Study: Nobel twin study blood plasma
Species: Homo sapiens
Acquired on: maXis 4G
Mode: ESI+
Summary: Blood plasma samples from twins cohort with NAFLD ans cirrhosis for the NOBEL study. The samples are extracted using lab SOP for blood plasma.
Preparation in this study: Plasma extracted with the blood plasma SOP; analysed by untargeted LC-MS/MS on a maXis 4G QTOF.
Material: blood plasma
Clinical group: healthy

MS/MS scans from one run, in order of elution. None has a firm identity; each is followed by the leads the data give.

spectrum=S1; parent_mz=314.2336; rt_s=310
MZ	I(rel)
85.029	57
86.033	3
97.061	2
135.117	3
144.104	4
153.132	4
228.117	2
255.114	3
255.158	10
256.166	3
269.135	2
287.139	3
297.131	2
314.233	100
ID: Composition C17H32NO4+; not identified further. A better scan would help confirm this. (p = 0.97).
Peaks: 85.029 = C4H5O2+; 135.117 = C10H15+ loss of C7H17NO4; 314.233 = C17H32NO4+ (precursor)

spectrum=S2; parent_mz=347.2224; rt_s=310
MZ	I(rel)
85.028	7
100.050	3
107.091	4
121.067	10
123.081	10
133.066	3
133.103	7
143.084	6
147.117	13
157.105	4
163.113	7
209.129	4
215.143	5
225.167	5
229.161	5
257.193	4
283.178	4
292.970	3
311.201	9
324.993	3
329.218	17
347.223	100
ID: Ion C21H31O4+, likely [M+H]+ of C21H30O4; structure open.

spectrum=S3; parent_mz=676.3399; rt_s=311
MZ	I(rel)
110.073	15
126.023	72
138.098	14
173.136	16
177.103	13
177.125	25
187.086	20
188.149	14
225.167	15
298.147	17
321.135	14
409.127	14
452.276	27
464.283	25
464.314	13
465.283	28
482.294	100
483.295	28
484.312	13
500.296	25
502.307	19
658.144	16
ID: Best ion formula, uncertain: C32H54NO12S+. A better scan would help confirm this. (p = 0.78).
Peaks: 126.023 = C2H8NO3S+; 173.136 = C10H21S+; 298.147 = C15H24NO3S+; 321.135 = C17H21O6+; 452.276 = C29H40O2S+•; 465.283 = C30H41O2S+; 500.296 = C30H44O4S+•; 502.307 = C22H48NO9S+ loss of C10H6O3
Possible structures for C32H53NO12S [M+H]+ (probability): CC(CCC(=O)NCCS(=O)(=O)O)C1CCC2C3CCC4CC(OC5OC(C(=O)O)C(O)C(O)C5O)CCC4(C)C3CC(O)C12C (0.06); CC(CCC(=O)NCCS(=O)(=O)O)C1CCC2C3CC(O)C4CC(OC5OC(C(=O)O)C(O)C(O)C5O)CCC4(C)C3CCC12C (0.05); CC(CCC(=O)NCCS(=O)(=O)O)C1CCC2C3C(O)CC4CC(OC5OC(C(=O)O)C(O)C(O)C5O)CCC4(C)C3CCC12C (in silico) (0.03); not listed (0.86)

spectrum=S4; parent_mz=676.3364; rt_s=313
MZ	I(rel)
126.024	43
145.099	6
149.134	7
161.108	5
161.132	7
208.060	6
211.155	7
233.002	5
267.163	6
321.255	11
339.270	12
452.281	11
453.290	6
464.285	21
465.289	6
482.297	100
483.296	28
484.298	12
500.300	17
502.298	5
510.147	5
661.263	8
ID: Ion C32H54NO12S+, likely [M+H]+ of C32H53NO12S; structure open. (p = 0.72).
Peaks: 149.134 = C11H17+; 267.163 = C12H27O4S+; 339.270 = C24H35O+
Possible structures for C32H53NO12S [M+H]+ (probability): CC(CCC(=O)NCCS(=O)(=O)O)C1CCC2C3CCC4CC(OC5OC(C(=O)O)C(O)C(O)C5O)CCC4(C)C3CC(O)C12C (0.08); CC(CCC(=O)NCCS(=O)(=O)O)C1CCC2C3CC(O)C4CC(OC5OC(C(=O)O)C(O)C(O)C5O)CCC4(C)C3CCC12C (0.06); CC(CCC(=O)NCCS(=O)(=O)O)C1CCC2C3C(O)CC4CC(OC5OC(C(=O)O)C(O)C(O)C5O)CCC4(C)C3CCC12C (in silico) (0.04); not listed (0.82)

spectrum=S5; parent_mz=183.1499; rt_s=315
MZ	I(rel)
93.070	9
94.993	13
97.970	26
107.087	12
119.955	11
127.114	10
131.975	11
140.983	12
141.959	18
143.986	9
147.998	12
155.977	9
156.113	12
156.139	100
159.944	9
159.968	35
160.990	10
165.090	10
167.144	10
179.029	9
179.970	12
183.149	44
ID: Best ion formula, uncertain: C10H19N2O+. Some main peaks are unassigned, so the spectrum may be mixed.

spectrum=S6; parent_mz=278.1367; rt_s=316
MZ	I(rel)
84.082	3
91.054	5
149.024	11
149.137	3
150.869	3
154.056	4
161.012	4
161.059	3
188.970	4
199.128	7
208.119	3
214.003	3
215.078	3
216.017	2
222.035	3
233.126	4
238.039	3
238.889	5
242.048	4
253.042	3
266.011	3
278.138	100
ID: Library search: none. Formula: undetermined. Small ions: 91.054 C7H7+, 84.082 C5H10N+. Possible markers: 91.054 (benzyl or tropylium), 84.082 (lysine or pipecolate immonium).

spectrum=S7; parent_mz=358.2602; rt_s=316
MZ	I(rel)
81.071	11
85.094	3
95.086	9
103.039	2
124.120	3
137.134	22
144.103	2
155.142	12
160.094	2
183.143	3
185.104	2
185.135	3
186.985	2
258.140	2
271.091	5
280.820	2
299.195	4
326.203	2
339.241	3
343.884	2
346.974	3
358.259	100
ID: Best ion formula, uncertain: C19H36NO5+. A better scan would help confirm this.

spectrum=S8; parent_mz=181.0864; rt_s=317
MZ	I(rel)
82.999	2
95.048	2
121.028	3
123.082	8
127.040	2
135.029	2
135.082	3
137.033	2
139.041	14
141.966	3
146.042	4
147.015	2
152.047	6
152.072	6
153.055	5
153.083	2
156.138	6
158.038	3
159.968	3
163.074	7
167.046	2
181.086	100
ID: Ion C10H13O3+, likely [M+H]+ of C10H12O3; structure open.

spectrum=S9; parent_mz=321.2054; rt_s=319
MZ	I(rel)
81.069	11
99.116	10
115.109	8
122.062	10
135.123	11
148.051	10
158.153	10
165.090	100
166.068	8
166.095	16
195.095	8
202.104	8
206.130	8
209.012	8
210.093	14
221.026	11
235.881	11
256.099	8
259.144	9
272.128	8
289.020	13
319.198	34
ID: Best ion formula, uncertain: C19H29O4+. A better scan would help confirm this. Some main peaks are unassigned, so the spectrum may be mixed.

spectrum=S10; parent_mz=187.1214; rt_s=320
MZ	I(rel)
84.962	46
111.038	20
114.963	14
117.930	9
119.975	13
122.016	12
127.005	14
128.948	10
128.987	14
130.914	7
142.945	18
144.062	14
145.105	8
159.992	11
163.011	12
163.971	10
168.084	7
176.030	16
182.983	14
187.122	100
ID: Best ion formula, uncertain: C10H16N2Na+. Another ion of the same compound would help confirm this. Some main peaks are unassigned, so the spectrum may be mixed.

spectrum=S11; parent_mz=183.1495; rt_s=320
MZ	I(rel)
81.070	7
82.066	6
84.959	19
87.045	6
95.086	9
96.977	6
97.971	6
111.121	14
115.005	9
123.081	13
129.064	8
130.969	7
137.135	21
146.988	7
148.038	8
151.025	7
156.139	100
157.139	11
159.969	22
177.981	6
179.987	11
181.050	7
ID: Ion C10H19N2O+, likely [M+H]+ of C10H18N2O; structure open. (p = 0.79).
Peaks: 81.070 = C6H9+ loss of C4H10N2O; 82.066 = C5H8N+ loss of C5H11NO; 95.086 = C7H11+ loss of C3H8N2O; 123.081 = C8H11O+ loss of C2H8N2; 156.139 = C9H18NO+ loss of HCN

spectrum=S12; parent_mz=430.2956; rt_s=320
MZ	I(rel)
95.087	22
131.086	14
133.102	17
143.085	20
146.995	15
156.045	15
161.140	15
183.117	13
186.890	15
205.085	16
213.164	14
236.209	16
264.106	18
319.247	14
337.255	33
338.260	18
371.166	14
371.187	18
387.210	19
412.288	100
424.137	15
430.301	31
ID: Best ion formula, uncertain: C26H40NO4+. Some main peaks are unassigned, so the spectrum may be mixed.

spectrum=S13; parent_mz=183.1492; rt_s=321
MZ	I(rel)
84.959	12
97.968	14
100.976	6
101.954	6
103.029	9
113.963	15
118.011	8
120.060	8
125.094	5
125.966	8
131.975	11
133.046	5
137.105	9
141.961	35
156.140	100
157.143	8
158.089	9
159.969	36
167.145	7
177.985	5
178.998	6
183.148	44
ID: Composition C10H19N2O+; not identified further. A better scan would help confirm this. Some main peaks are unassigned, so the spectrum may be mixed.

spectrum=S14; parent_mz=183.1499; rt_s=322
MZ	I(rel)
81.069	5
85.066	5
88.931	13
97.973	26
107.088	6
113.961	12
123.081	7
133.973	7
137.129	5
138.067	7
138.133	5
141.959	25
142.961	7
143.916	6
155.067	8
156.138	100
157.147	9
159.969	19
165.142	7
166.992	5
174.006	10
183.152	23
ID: Ion C10H19N2O+, likely [M+H]+ of C10H18N2O; structure open. (p = 0.86).
Peaks: 85.066 = C5H9O+ loss of C5H10N2; 123.081 = C8H11O+ loss of C2H8N2; 156.138 = C9H18NO+ loss of HCN; 183.152 = C10H19N2O+ (precursor)

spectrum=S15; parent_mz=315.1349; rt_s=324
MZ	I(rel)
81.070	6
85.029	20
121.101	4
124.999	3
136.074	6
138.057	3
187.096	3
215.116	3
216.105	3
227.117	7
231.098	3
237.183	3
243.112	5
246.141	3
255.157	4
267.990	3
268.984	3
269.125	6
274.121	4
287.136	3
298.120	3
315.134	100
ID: Best ion formula, uncertain: C17H19N2O4+.
